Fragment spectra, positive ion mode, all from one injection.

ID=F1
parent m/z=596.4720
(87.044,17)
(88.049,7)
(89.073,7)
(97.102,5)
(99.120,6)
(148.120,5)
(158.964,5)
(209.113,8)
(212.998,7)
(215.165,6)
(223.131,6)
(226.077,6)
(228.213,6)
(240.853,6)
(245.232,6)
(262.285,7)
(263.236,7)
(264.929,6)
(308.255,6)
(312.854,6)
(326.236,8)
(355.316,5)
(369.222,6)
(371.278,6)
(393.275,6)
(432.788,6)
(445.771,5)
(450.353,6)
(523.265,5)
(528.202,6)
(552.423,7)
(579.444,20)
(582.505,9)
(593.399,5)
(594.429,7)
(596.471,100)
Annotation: Mass differences fit NH3 to 579.444. Fragments with one fitting formula: 97.102 C7H13+, 87.044 C4H7O2+. Formula: undetermined. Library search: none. Eluted at 502 s.

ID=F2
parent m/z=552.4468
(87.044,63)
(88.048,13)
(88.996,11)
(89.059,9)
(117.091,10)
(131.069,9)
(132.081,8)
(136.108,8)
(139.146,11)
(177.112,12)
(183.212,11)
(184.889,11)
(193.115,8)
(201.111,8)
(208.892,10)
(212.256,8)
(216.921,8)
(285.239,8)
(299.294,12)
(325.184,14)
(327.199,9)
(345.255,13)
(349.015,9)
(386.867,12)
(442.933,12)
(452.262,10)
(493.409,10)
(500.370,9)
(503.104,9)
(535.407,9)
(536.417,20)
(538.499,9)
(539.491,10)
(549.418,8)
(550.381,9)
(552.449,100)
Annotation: Fragments with one fitting formula: 132.081 C9H10N+, 89.059 C4H9O2+, 87.044 C4H7O2+. Ranked ion formulas (unconfirmed): C29H62NO8+, score 0.10. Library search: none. Eluted at 504 s.

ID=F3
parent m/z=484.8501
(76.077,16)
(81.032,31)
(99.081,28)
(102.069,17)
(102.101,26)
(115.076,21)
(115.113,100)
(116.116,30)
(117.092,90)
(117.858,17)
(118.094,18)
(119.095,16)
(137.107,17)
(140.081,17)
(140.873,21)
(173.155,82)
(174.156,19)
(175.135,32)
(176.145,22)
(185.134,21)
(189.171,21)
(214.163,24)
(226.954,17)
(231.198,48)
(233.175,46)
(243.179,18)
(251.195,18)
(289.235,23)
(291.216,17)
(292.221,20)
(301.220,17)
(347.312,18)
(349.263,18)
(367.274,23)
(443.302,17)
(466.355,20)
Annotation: Fragments with one fitting formula: 117.092 C6H13O2+, 115.113 C7H15O+, 76.077 C3H10NO+. Formula: undetermined. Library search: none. Eluted at 501 s.

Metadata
Species: Homo sapiens
MS platform: maXis
Run details: material: skin swab, Arm; time: week 5.5; method: C18 positive ESI, maXis Q-TOF; clinical group: healthy; treatment: common beauty products applied
Dataset: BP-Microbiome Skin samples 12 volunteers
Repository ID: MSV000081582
